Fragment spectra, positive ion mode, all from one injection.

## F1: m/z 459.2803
Very strong (>50%): 89.0607 [C4H9O2+ from *CCOCCO] / 133.0863 [C6H13O3+ from *CCOCCOCCO]. Medium (5-20%): 90.0674 / 120.0813 / 134.0894 / 136.0757 / 177.1131 [C8H17O4+ from *CCOCCOCCOCCO] / 186.1263 / 216.0934 / 246.1328 / 274.0770.
Interpretation: Likely decaethylene glycol, OCCOCCOCCOCCOCCOCCOCCOCCOCCOCCO (C20H42O11, [M+H]+). Retention time: 188 s.
Structure candidates for C20H42O11 [M+H]+, most likely first: 88% decaethylene glycol, OCCOCCOCCOCCOCCOCCOCCOCCOCCOCCO; 12% other

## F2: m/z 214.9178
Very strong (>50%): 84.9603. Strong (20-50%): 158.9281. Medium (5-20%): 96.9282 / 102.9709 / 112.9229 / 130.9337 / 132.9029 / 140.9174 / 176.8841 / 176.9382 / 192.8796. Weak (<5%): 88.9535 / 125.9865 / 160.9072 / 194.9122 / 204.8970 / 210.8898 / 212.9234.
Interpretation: Reads as inorganic or metal-containing ion. Retention time: 12 s.

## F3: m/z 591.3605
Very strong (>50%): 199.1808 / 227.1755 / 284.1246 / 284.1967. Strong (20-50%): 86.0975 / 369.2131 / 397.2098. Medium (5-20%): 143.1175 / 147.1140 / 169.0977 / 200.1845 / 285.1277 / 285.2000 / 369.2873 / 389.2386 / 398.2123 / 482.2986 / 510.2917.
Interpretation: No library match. No formula scored well. Fragments with one fitting formula: 169.0977 C8H13N2O2+. Retention time: 237 s.

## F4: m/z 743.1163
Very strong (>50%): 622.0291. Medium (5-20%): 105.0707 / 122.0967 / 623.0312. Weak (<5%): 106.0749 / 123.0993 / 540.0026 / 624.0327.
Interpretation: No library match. No formula scored well. Fragments with one fitting formula: 122.0967 C8H12N+, 105.0707 C8H9+. Retention time: 39 s.

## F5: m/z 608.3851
Very strong (>50%): 133.0861 [C6H13O3+ from *CCOCCOCCO]. Strong (20-50%): 89.0608 [C4H9O2+ from *CCOCCO] / 177.1122 [C8H17O4+ from *CCOCCOCCOCCO]. Medium (5-20%): 87.0460 / 131.0694 / 134.0892 / 178.1158 / 221.1423 / 591.3615 [C26H55O14+ (NH3 lost)] / 592.3576 [C25H54NO14+ (CH4 lost)] / 608.3837 [C26H58NO14+ (precursor)]. Weak (<5%): 90.0629 / 175.0971 / 265.1641 / 283.1757 / 309.1900 / 460.2338 / 547.3312.
Interpretation: Likely HO-PEG13-OH, OCCOCCOCCOCCOCCOCCOCCOCCOCCOCCOCCOCCOCCO (C26H54O14, [M+NH4]+). Retention time: 205 s.
Structure candidates for C26H54O14 [M+NH4]+, most likely first: 85% HO-PEG13-OH, OCCOCCOCCOCCOCCOCCOCCOCCOCCOCCOCCOCCOCCO; 15% other

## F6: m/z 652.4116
Very strong (>50%): 89.0602 [C4H9O2+ from *CCOCCO] / 133.0862 [C6H13O3+ from *CCOCCOCCO] / 177.1115. Strong (20-50%): 635.3831. Medium (5-20%): 87.0451 [C4H7O2+] / 90.0621 / 131.0698 [C6H11O3+] / 134.0914 / 159.1004 / 221.1394 [C10H21O5+ from *CCOCCOCCOCCOCCO] / 265.1668 / 591.3609 [C26H55O14+ from *OCCOCCOCCOCCOCCOCCOCCOCCOCCOCCOCCOCCOCCO] / 636.3903 / 652.4176 [C28H62NO15+ (precursor)]. Weak (<5%): 219.1219 / 353.2160 / 371.2328 / 459.2845.
Interpretation: Likely HO-PEG14-OH, OCCOCCOCCOCCOCCOCCOCCOCCOCCOCCOCCOCCOCCOCCO (C28H58O15, [M+NH4]+). Retention time: 209 s.
Structure candidates for C28H58O15 [M+NH4]+, most likely first: 86% HO-PEG14-OH, OCCOCCOCCOCCOCCOCCOCCOCCOCCOCCOCCOCCOCCOCCO; 14% other

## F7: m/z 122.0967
Very strong (>50%): 77.0396 [C6H5+ (C2H7N lost)] / 103.0549 / 105.0701 [C8H9+ (NH3 lost)]. Strong (20-50%): 79.0552 [C6H7+ (C2H5N lost)] / 105.0453. Medium (5-20%): 95.0494 / 104.0587 / 106.0736. Weak (<5%): 78.0431 / 80.0584 / 96.0533 / 102.0493 / 106.0490.
Interpretation: Tentative composition C8H12N+. The call may need more than this one scan. Retention time: 42 s.

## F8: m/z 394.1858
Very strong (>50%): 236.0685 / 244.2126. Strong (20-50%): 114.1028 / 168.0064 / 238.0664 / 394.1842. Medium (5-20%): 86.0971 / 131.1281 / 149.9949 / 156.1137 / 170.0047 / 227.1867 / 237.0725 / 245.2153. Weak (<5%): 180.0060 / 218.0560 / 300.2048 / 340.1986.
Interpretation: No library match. No formula scored well. Fragments with one fitting formula: 156.1137 C7H14N3O+, 114.1028 C5H12N3+, 86.0971 C5H12N+. Commonly read as 86.0971 (leucine or isoleucine immonium), though other structures fit. Retention time: 145 s.

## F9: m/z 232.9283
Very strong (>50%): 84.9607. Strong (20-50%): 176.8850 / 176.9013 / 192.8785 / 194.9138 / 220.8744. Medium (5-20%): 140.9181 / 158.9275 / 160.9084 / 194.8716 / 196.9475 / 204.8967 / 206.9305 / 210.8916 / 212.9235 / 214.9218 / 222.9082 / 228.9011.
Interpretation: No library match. No formula scored well. Losses from the precursor: HF to 212.9235, C2H4 to 204.8967, C2H2O3 to 158.9275. Retention time: 13 s.

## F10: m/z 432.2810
Very strong (>50%): 89.0605 [C4H9O2+ from *CCOCCO] / 133.0865 [C6H13O3+ from *CCOCCOCCO]. Strong (20-50%): 177.1126 [C8H17O4+ from *CCOCCOCCOCCO]. Medium (5-20%): 87.0439 [C4H7O2+] / 134.0894 / 415.2525. Weak (<5%): 90.0633 / 131.0705 / 159.0794 / 175.0948 / 178.1147 / 179.1162 / 221.1369 / 239.1456 / 312.1380 / 327.2088 / 371.2292 [C16H35O9+ from *OCCOCCOCCOCCOCCOCCOCCOCCO] / 416.2527.
Interpretation: Likely Nonaethylene glycol, OCCOCCOCCOCCOCCOCCOCCOCCOCCO (C18H38O10, [M+NH4]+). Retention time: 181 s.
Structure candidates for C18H38O10 [M+NH4]+, most likely first: 88% Nonaethylene glycol, OCCOCCOCCOCCOCCOCCOCCOCCOCCO; 12% other

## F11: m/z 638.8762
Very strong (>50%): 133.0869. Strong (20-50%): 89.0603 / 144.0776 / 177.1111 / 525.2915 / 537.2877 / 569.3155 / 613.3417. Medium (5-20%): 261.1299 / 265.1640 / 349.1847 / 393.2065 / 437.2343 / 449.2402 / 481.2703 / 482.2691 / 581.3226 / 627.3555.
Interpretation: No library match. No formula scored well. Fragments with one fitting formula: 133.0869 C6H13O3+, 89.0603 C4H9O2+. Commonly read as 133.0869 (polyethylene glycol unit), 89.0603 (polyethylene glycol unit), though other structures fit. Retention time: 239 s.

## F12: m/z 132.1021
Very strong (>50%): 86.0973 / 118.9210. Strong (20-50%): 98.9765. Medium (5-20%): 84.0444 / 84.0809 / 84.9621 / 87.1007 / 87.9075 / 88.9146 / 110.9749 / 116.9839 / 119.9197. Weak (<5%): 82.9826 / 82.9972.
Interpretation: C6H14NO2+; most likely C6H13NO2 as [M+H]+. No structure assigned. Some main peaks are unassigned, so the spectrum may be mixed. Retention time: 19 s.

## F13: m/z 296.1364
Very strong (>50%): 164.0936 [C7H10N5+]. Medium (5-20%): 136.0630 / 136.9312 / 158.9804 / 165.0932 / 176.9899 / 296.1348 [C12H18N5O4+ (precursor)].
Interpretation: [M+H]+ of C12H17N5O4; best candidate, uncertain: n6-ethyladenosine, CCNc1ncnc2c1ncn2C1OC(CO)C(O)C1O. Class: Purine nucleosides. Retention time: 65 s.
Structure candidates for C12H17N5O4 [M+H]+, most likely first: 50% n6-ethyladenosine, CCNc1ncnc2c1ncn2C1OC(CO)C(O)C1O; 50% other

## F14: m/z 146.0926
Very strong (>50%): 86.0606 [C4H8NO+ (CH4N2O lost)] / 87.0448 [C4H7O2+ (CH5N3 lost)] / 144.1019. Strong (20-50%): 84.0449 [C4H6NO+ (CH6N2O lost)] / 84.0810. Medium (5-20%): 82.0667 / 84.9599 / 101.0101 / 102.0548 [C4H8NO2+ (CH4N2 lost)] / 110.9748 / 111.0546 [C5H7N2O+ (H2O + NH3 lost)] / 113.0055 / 119.9183 / 120.9524 / 128.0724 / 130.9505 / 143.0196 / 146.0927 [C5H12N3O2+ (precursor)].
Interpretation: Tentative composition C5H12N3O2+. The call may need more than this one scan. Retention time: 17 s.
Structure candidates for C5H11N3O2 [M+H]+, most likely first: 28% 4-guanidinobutanoic acid, NC(N)=NCCCC(=O)O; 72% other

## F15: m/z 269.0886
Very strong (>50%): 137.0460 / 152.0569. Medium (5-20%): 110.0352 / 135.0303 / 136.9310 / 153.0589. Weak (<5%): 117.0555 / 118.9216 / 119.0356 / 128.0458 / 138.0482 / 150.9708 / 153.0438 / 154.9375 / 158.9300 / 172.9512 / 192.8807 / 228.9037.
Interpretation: The ion is C10H13N4O5+. Retention time: 25 s.

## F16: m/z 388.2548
Very strong (>50%): 89.0607 [C4H9O2+ from *CCOCCO] / 133.0862 [C6H13O3+ from *CCOCCOCCO]. Strong (20-50%): 177.1123 [C8H17O4+ from *CCOCCOCCOCCO]. Medium (5-20%): 371.2260. Weak (<5%): 84.0842 / 87.0435 / 131.0728 / 134.0917 / 195.1223 / 221.1340 / 327.2015 [C14H31O8+ from *OCCOCCOCCOCCOCCOCCOCCO] / 372.2293.
Interpretation: Likely Octaethylene glycol, OCCOCCOCCOCCOCCOCCOCCOCCO (C16H34O9, [M+NH4]+). Class: Organooxygen compounds. Retention time: 173 s.
Structure candidates for C16H34O9 [M+NH4]+, most likely first: 90% Octaethylene glycol, OCCOCCOCCOCCOCCOCCOCCOCCO; 10% other

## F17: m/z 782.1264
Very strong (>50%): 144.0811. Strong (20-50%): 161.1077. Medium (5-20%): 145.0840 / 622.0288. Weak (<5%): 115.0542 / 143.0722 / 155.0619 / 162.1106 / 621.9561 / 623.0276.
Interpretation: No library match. No formula scored well. Fragments with one fitting formula: 161.1077 C10H13N2+, 144.0811 C10H10N+. Retention time: 70 s.

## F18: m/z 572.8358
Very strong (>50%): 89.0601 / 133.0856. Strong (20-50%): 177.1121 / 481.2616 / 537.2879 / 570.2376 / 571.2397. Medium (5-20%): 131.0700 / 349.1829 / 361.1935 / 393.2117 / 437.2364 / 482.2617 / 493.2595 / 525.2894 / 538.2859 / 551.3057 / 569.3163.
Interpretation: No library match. No formula scored well. Fragments with one fitting formula: 89.0601 C4H9O2+. Commonly read as 89.0601 (polyethylene glycol unit), though other structures fit. Retention time: 232 s.

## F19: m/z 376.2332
Very strong (>50%): 236.1493 [C10H22NO5+]. Strong (20-50%): 358.2219 [C18H32NO6+ (H2O lost)] / 376.2326 [C18H34NO7+ (precursor)]. Medium (5-20%): 95.0869 / 237.1510 / 340.2126 [C18H30NO5+ (2 H2O lost)] / 359.2257. Weak (<5%): 79.0556 / 81.0707 / 123.0791 / 131.0703 / 144.1020 / 162.1145 / 197.1168 / 218.1386 / 238.1531 / 341.2140 / 360.2292.
Interpretation: Tentatively the lipid LDGTS 8:1;O (C18H33NO7, [M+H]+). Retention time: 165 s.

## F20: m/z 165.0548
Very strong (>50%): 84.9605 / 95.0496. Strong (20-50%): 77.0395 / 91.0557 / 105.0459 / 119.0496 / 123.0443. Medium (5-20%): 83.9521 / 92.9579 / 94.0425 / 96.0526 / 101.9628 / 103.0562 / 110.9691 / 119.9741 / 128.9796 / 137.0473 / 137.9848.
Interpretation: The ion is C9H9O3+. Retention time: 23 s.

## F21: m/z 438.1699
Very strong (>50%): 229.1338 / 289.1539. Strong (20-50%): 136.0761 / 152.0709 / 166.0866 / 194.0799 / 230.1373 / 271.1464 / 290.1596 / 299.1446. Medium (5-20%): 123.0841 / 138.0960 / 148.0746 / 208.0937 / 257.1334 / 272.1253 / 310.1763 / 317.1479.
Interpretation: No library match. No formula scored well. Fragments with one fitting formula: 152.0709 C8H10NO2+, 136.0761 C8H10NO+. Commonly read as 136.0761 (tyrosine immonium), though other structures fit. Retention time: 178 s.

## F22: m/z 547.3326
Very strong (>50%): 89.0600 [C4H9O2+] / 133.0861 [C6H13O3+]. Strong (20-50%): 177.1120 [C8H17O4+]. Medium (5-20%): 90.0629 / 131.0703 [C6H11O3+] / 134.0901 / 221.1399. Weak (<5%): 87.0443 [C4H7O2+] / 175.1020 / 283.1748 [C12H27O7+].
Interpretation: [M+H]+ of C24H50O13; best candidate, uncertain: dodecaethylene glycol, OCCOCCOCCOCCOCCOCCOCCOCCOCCOCCOCCOCCO. Class: Organooxygen compounds. Retention time: 200 s.
Structure candidates for C24H50O13 [M+H]+, most likely first: 69% dodecaethylene glycol, OCCOCCOCCOCCOCCOCCOCCOCCOCCOCCOCCOCCO; 31% other

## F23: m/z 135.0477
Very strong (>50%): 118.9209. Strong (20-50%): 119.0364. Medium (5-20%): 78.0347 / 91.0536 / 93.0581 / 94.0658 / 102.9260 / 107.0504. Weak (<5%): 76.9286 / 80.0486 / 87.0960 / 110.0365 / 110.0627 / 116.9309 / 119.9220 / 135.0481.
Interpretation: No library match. No formula scored well. Retention time: 17 s.

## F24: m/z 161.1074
Very strong (>50%): 144.0809 [C10H10N+ (NH3 lost)]. Strong (20-50%): 143.0731 [C10H9N+•]. Medium (5-20%): 91.0543 [C7H7+ (C3H6N2 lost)] / 115.0549 [C9H7+ (CH6N2 lost)] / 117.0698 [C9H9+ (CH4N2 lost)] / 127.0547 / 145.0836 / 155.0610. Weak (<5%): 103.0575 / 116.0581 / 118.0667 / 128.0490 / 129.0602 / 132.0810 / 142.0645 / 156.0642.
Interpretation: Likely Tryptamine, NCCc1c[nH]c2ccccc12 (C10H12N2, [M+H]+). Retention time: 85 s.
Structure candidates for C10H12N2 [M+H]+, most likely first: 83% Tryptamine, NCCc1c[nH]c2ccccc12; 17% other

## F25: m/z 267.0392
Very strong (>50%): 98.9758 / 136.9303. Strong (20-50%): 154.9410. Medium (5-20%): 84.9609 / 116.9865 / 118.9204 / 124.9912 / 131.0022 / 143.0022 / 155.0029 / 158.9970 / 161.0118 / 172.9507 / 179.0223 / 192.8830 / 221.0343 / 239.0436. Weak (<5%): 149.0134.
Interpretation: Reads as metal adduct ion. Retention time: 18 s.

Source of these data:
Source given for the study: fish gut microbiome
MS platform: maXis
Material: gut microbiome culture with seaweed
Method: maXis LC-MS/MS
Project: Seaweed Digestion Cultures
Tags: fish, seaweed, metabolomics
